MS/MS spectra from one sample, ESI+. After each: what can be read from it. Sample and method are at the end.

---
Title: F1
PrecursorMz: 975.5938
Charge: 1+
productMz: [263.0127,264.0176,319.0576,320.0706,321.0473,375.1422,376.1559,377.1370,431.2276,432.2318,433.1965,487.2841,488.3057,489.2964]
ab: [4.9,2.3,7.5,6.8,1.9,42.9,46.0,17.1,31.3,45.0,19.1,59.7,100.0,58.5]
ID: Ion formula probably C58H87O8P2+. What was isolated is the M+2 isotope of that ion. (p = 0.79). Eluted at 804 s.

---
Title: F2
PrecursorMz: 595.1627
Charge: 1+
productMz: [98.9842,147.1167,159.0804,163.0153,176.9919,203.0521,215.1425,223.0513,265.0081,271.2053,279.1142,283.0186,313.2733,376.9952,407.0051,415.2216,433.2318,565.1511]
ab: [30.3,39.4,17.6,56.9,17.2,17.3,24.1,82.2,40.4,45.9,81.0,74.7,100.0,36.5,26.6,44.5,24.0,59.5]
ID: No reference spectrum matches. Formula: undetermined. Mass differences fit CH2O to 565.1511. Small ions: 147.1167 C11H15+. Eluted at 782 s.

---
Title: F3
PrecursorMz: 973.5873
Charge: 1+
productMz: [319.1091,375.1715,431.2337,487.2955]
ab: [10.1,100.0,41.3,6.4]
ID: Ion formula probably C58H87O8P2+. (p = 0.83). Eluted at 802 s.
Ranked candidates for C29H43O4P [2M+H]+: CC(C)(C)c1cc2c(c(C(C)(C)C)c1)OP(=O)(O)Oc1c(cc(C(C)(C)C)cc1C(C)(C)C)C2, p=30%; not listed, p=70%
Fragment ions: m/z 319.1091 C17H20O4P+; m/z 375.1715 C21H28O4P+

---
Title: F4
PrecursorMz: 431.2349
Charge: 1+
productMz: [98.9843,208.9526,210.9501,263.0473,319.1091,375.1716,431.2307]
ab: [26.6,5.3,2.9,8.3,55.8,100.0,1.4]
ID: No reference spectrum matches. Formula candidates: C25H36O4P+, score 0.31. Mass differences fit C4H8 to 375.1716. Eluted at 792 s.

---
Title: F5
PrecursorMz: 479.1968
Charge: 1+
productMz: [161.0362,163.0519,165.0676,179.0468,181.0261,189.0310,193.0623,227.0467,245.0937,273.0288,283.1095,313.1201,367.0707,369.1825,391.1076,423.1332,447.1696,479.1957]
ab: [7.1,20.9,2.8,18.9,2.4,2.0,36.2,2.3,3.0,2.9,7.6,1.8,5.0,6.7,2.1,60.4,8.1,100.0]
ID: Ion formula probably C21H37O8P2+. (p = 0.58). Eluted at 783 s.
Fragment ions: m/z 161.0362 C6H10O3P+; m/z 163.0519 C6H12O3P+; m/z 165.0676 C6H14O3P+; m/z 179.0468 C6H12O4P+; m/z 193.0623 C7H14O4P+; m/z 245.0937 C11H18O4P+; m/z 273.0288 C7H15O7P2+; m/z 283.1095 C14H20O4P+ loss of C7H17O4P; m/z 367.0707 C13H21O8P2+ loss of C8H16; m/z 369.1825 C19H30O5P+ loss of C2H7O3P; m/z 423.1332 C17H29O8P2+ loss of C4H8; m/z 447.1696 C20H33O7P2+ loss of CH4O; m/z 479.1957 C21H37O8P2+ precursor

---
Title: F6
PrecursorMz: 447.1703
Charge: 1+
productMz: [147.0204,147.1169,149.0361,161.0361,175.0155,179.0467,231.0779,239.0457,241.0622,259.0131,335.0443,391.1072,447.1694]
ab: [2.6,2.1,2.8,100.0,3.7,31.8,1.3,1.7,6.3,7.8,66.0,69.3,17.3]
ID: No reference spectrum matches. Formula candidates: C20H33O7P2+, score 0.29. Mass differences fit C4H8 to 391.1072. Eluted at 821 s.

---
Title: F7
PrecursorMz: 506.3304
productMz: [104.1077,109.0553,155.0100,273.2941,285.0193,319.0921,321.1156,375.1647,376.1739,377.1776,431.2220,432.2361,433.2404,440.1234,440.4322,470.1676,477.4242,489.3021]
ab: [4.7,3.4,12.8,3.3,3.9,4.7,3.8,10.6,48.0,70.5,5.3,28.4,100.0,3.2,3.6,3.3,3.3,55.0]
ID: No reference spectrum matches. Formula candidates: C23H49NNaO9+, score 0.11. Mass differences fit NH3 to 489.3021. Eluted at 803 s.

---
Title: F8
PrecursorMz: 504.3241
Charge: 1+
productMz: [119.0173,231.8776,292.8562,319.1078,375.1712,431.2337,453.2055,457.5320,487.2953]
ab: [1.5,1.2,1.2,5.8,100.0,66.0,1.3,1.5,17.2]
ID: Ion formula probably C29H47NO4P+. (p = 0.59). Eluted at 785 s.
Ranked candidates for C29H43O4P [M+NH4]+: CC(C)(C)c1cc2c(c(C(C)(C)C)c1)OP(=O)(O)Oc1c(cc(C(C)(C)C)cc1C(C)(C)C)C2, p=38%; not listed, p=62%
Fragment ions: m/z 375.1712 C21H28O4P+ loss of C8H19N; m/z 431.2337 C25H36O4P+ loss of C4H11N; m/z 487.2953 C29H44O4P+ loss of NH3

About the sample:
Organism: Homo sapiens
Mass spectrometer: LTQ Orbitrap Velos
Run details: method: lipidomics LC-MS/MS, positive mode, C18 column, LTQ Orbitrap Velos; material: cultured lung cells, lipid extract; strain: Calu-3; extract: MPLEx chloroform/methanol, organic phase (lipids); time: 36 h; treatment: mock infection
Data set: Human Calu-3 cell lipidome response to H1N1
